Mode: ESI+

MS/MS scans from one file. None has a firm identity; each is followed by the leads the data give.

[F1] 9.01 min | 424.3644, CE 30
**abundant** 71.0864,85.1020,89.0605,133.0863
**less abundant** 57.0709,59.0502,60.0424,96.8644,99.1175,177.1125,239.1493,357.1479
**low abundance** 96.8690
Tentatively Laureth-5, CCCCCCCCCCCCOCCOCCOCCOCCOCCO or a related isomer (C22H46O6, [M+NH4]+). Class: Organooxygen compounds.
Annotated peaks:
- 57.0709 = C4H9+
- 59.0502 = C3H7O+
- 71.0864 = C5H11+
- 85.1020 = C6H13+
- 99.1175 = C7H15+
- 239.1493 = C10H23O6+
Ranked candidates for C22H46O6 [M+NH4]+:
- Laureth-5, CCCCCCCCCCCCOCCOCCOCCOCCOCCO, p=66%
- CCCCCC(C)CCCCCOCCOCCOCCOCCOCCO, p=7%
- CCCCCCCCC(C)CCOCCOCCOCCOCCOCCO, p=6%
- CCCCCCC(C)CCCCOCCOCCOCCOCCOCCO, p=3%
- not listed, p=18%

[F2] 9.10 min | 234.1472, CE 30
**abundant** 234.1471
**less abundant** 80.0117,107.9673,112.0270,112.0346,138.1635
Composition C12H21NNaO2+; not identified further. This ion alone may not settle the call.

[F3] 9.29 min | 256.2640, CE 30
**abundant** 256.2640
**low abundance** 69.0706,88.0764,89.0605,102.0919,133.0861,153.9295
Tentatively Palmitamide, CCCCCCCCCCCCCCCC(N)=O or a related isomer (C16H33NO, [M+H]+). Class: Fatty Acyls.
Annotated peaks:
- 69.0706 = C5H9+
- 88.0764 = C4H10NO+
- 102.0919 = C5H12NO+
- 256.2640 = C16H34NO+ (precursor)
Ranked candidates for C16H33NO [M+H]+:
- Palmitamide, CCCCCCCCCCCCCCCC(N)=O, p=68%
- not listed, p=32%

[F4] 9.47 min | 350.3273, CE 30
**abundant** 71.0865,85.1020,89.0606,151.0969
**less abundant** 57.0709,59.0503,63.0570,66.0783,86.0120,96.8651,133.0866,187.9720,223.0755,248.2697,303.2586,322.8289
Tentatively 2-[2-(2-tridecoxyethoxy)ethoxy]ethanol, CCCCCCCCCCCCCOCCOCCOCCO or a related isomer (C19H40O4, [M+NH4]+). Class: Organooxygen compounds.
Annotated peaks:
- 57.0709 = C4H9+
- 59.0503 = C3H7O+
- 71.0865 = C5H11+
- 85.1020 = C6H13+
- 151.0969 = C6H15O4+
Ranked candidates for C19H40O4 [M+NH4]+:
- 2-[2-(2-tridecoxyethoxy)ethoxy]ethanol, CCCCCCCCCCCCCOCCOCCOCCO, p=54%
- 2-[2-[2-(11-methyldodecoxy)ethoxy]ethoxy]ethanol, CC(C)CCCCCCCCCCOCCOCCOCCO, p=7%
- not listed, p=39%

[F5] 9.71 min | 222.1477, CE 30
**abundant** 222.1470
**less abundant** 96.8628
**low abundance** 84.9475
Composition C11H21NNaO2+; not identified further. This ion alone may not settle the call.

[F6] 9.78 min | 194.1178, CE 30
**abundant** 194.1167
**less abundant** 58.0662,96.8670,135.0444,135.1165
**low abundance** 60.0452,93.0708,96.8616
Precursor loses C3H9N to 135.0444. Small ions: 93.0708 C7H9+, 60.0452 C2H6NO+. No formula scored well. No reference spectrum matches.

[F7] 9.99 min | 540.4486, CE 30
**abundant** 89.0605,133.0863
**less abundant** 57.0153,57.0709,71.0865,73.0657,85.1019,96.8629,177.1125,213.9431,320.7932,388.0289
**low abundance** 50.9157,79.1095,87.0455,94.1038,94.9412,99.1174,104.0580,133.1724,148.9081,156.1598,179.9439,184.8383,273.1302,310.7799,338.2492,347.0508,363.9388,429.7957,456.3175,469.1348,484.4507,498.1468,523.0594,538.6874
Ion C28H62NO8+, likely [M+NH4]+ of C28H58O8; structure open. Class: Organooxygen compounds.
Annotated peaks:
- 57.0709 = C4H9+
- 71.0865 = C5H11+
- 73.0657 = C4H9O+
- 85.1019 = C6H13+
- 99.1174 = C7H15+
Ranked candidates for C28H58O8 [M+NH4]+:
- CCCCCCCCCCCCCCOCCOCCOCCOCCOCCOCCOCCO, p=38%
- CCCCCCCOCCOCCOCCOCCOCCOCCOCCOCCCCCCC, p=10%
- CCCCCCCCOCCOCCOCCOCCOCCOCCOCCOCCCCCC, p=5%
- not listed, p=47%

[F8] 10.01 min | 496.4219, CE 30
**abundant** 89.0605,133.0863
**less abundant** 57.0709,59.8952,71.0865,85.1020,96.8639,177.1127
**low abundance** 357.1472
Tentatively 3,6,9,12,15,18-Hexaoxadotriacontan-1-ol, CCCCCCCCCCCCCCOCCOCCOCCOCCOCCOCCO or a related isomer (C26H54O7, [M+NH4]+). Class: Organooxygen compounds.
Annotated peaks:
- 57.0709 = C4H9+
- 71.0865 = C5H11+
- 85.1020 = C6H13+
Ranked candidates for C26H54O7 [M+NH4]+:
- 3,6,9,12,15,18-Hexaoxadotriacontan-1-ol, CCCCCCCCCCCCCCOCCOCCOCCOCCOCCOCCO, p=55%
- not listed, p=45%

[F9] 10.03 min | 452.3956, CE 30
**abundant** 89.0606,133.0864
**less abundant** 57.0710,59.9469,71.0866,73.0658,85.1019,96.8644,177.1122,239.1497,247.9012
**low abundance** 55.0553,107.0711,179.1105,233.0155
Tentatively CCCCCCCCCCCCCCOCCOCCOCCOCCOCCO or a related isomer (C24H50O6, [M+NH4]+). Class: Organooxygen compounds.
Annotated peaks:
- 55.0553 = C4H7+
- 57.0710 = C4H9+
- 71.0866 = C5H11+
- 73.0658 = C4H9O+
- 85.1019 = C6H13+
- 107.0711 = C4H11O3+
- 239.1497 = C10H23O6+
Ranked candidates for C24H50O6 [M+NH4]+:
- CCCCCCCCCCCCCCOCCOCCOCCOCCOCCO, p=52%
- not listed, p=48%

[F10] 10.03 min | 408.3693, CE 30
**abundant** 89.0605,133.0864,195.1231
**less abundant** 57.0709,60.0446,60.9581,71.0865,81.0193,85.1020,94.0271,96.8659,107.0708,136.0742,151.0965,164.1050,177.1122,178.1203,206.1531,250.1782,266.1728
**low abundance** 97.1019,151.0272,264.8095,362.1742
Tentative composition C22H50NO5+.
Annotated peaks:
- 57.0709 = C4H9+
- 71.0865 = C5H11+
- 81.0193 = CH5O4+
- 85.1020 = C6H13+
- 97.1019 = C7H13+
- 107.0708 = C4H11O3+
- 151.0965 = C6H15O4+
- 195.1231 = C8H19O5+
Ranked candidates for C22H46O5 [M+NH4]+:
- 2-[2-[2-(2-tetradecoxyethoxy)ethoxy]ethoxy]ethanol, CCCCCCCCCCCCCCOCCOCCOCCOCCO, p=38%
- not listed, p=62%

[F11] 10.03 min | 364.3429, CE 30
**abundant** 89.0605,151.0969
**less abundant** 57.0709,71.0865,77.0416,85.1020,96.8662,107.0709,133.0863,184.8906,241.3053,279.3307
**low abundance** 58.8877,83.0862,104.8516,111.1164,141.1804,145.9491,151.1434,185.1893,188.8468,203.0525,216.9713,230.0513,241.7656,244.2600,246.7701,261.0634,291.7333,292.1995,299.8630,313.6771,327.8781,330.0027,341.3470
Ion C20H46NO4+, likely [M+NH4]+ of C20H42O4; structure open. Class: Organooxygen compounds.
Annotated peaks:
- 57.0709 = C4H9+
- 71.0865 = C5H11+
- 83.0862 = C6H11+
- 85.1020 = C6H13+
- 107.0709 = C4H11O3+
- 111.1164 = C8H15+
- 151.0969 = C6H15O4+
Ranked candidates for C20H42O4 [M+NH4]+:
- 2-[2-(2-tetradecoxyethoxy)ethoxy]ethanol, CCCCCCCCCCCCCCOCCOCCOCCO, p=38%
- not listed, p=62%

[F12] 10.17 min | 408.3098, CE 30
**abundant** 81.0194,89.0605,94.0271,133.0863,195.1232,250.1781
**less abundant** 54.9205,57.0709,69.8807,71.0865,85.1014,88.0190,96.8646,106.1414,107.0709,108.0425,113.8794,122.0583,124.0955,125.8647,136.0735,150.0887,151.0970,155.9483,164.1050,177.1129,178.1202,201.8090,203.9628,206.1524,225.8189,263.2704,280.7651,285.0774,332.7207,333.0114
Tentative composition C22H43NNaO4+.
Annotated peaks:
- 57.0709 = C4H9+
- 71.0865 = C5H11+
- 81.0194 = CH5O4+
- 85.1014 = C6H13+
- 94.0271 = C3H5NNaO+
- 107.0709 = C4H11O3+
- 108.0425 = C4H7NNaO+
- 122.0583 = C5H9NNaO+
- 136.0735 = C6H11NNaO+
- 150.0887 = C7H13NNaO+
- 151.0970 = C6H15O4+
- 164.1050 = C8H15NNaO+
- 178.1202 = C9H17NNaO+
- 206.1524 = C11H21NNaO+

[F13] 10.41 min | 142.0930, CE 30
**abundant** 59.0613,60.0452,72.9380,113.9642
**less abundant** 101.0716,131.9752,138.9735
No formula scored well. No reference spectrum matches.

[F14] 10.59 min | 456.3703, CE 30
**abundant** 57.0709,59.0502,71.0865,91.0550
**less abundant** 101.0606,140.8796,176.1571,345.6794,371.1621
Small ions: 101.0606 C5H9O2+, 91.0550 C7H7+, 71.0865 C5H11+. No formula scored well. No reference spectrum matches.

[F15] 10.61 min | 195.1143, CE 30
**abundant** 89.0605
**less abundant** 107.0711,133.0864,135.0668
Small ions: 89.0605 C4H9O2+. Ranked ion formulas (unconfirmed): C8H20O3P+ 0.25. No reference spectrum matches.

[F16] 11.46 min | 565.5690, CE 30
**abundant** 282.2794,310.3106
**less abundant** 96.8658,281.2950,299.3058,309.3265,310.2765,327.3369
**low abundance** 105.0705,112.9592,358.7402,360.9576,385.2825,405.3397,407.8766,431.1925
Tentative composition C36H73N2O2+. This spectrum alone may not be enough to confirm it.
